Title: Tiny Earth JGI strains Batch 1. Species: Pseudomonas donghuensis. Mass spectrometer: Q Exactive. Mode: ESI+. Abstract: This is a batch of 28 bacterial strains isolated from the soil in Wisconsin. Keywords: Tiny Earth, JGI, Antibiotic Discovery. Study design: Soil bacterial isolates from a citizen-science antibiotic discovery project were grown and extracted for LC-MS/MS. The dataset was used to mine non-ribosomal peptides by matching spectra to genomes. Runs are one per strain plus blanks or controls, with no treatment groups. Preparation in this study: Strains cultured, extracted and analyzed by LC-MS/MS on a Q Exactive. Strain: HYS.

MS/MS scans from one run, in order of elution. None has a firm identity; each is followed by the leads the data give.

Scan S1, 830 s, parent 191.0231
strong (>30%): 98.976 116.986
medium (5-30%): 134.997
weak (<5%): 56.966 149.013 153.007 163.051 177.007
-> Probably not a sample metabolite as such: calcium adduct ion, CaC5H11O5+.

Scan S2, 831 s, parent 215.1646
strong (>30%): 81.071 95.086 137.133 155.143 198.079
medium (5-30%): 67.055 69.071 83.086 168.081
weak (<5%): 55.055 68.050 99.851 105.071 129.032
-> Ion C12H23O3+, likely [M+H]+ of C12H22O3; structure open.
Assigned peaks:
m/z 55.055 C4H7+
m/z 67.055 C5H7+
m/z 69.071 C5H9+
m/z 81.071 C6H9+
m/z 83.086 C6H11+
m/z 95.086 C7H11+
m/z 105.071 C8H9+
m/z 137.133 C10H17+ loss of C2H6O3
m/z 155.143 C10H19O+ loss of C2H4O2

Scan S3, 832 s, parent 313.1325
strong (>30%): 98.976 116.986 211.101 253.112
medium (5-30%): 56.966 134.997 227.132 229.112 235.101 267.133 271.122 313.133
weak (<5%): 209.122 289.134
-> Probably not a sample metabolite as such: calcium adduct ion, CaC14H25O5+.

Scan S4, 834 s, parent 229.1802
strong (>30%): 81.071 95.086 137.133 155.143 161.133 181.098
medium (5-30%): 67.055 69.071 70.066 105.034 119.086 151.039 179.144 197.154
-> Losses from the precursor: CH4O to 197.154. Low-mass fragments fit 155.143 C10H19O+, 137.133 C10H17+, 95.086 C7H11+.

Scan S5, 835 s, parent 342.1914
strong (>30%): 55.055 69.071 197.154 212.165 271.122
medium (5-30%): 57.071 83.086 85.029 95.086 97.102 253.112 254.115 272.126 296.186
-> Best ion formula, uncertain: C17H28NO6+. This ion alone may not settle the call.
Assigned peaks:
m/z 55.055 C4H7+
m/z 57.071 C4H9+
m/z 69.071 C5H9+
m/z 83.086 C6H11+
m/z 85.029 C4H5O2+
m/z 95.086 C7H11+
m/z 97.102 C7H13+
m/z 197.154 C12H21O2+
m/z 212.165 C12H22NO2+
m/z 254.115 C13H18O5+•
m/z 272.126 C13H20O6+•
m/z 296.186 C16H26NO4+ loss of CH2O2

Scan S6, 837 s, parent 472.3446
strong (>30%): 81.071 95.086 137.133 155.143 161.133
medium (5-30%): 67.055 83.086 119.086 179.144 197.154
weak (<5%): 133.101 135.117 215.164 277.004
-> Low-mass fragments fit 161.133 C12H17+, 155.143 C10H19O+, 137.133 C10H17+, 119.086 C9H11+, 95.086 C7H11+, 83.086 C6H11+.

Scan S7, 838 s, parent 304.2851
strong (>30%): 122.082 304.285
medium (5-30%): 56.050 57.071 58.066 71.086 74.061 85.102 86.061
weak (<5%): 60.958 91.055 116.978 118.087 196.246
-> Tentatively N,N-bis(2-hydroxyethyl)tridecan-1-amine oxide, CCCCCCCCCCCCC[N+]([O-])(CCO)CCO or a related isomer (C17H37NO3, [M+H]+).
Assigned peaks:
m/z 56.050 C3H6N+
m/z 57.071 C4H9+
m/z 58.066 C3H8N+
m/z 71.086 C5H11+
m/z 74.061 C3H8NO+
m/z 85.102 C6H13+
m/z 86.061 C4H8NO+
m/z 118.087 C5H12NO2+
m/z 122.082 C4H12NO3+
m/z 304.285 precursor
Possible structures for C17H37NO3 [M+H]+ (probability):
0.51 N,N-bis(2-hydroxyethyl)tridecan-1-amine oxide, CCCCCCCCCCCCC[N+]([O-])(CCO)CCO
0.03 CCCCCCCCCCCC(C)[N+]([O-])(CCO)CCO (in silico)
0.46 other

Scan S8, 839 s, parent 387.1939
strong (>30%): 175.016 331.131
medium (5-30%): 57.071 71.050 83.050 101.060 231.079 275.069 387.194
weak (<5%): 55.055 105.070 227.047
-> Best ion formula, uncertain: C21H27N2O5+.
